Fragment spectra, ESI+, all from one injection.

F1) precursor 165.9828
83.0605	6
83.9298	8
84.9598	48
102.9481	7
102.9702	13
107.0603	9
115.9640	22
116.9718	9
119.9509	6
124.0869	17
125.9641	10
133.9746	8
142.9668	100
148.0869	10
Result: Reads as inorganic or metal-containing ion. Confidence 0.80. RT 11.9 min.

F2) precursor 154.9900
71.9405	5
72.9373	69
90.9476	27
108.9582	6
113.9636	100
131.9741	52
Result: Reads as inorganic or metal-containing ion. Confidence 0.80. RT 11.9 min.

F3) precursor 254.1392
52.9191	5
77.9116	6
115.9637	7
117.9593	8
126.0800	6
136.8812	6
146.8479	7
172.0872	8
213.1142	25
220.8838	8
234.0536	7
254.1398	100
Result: Tentative composition C14H16N5+. A better scan would help confirm this. RT 11.9 min.

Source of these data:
Species: Homo sapiens
Instrument: Q Exactive
Time: Visit2
Clinical group: sleep deprivation
Material: blood plasma
Sampling clock time: 17:20
Method: C18 positive mode Q Exactive
Extract: methanol-water (4:1)
Project: ONR Primary - Human-Plasma
Keywords: GNPS, metabolomics, sleep, humans
Repository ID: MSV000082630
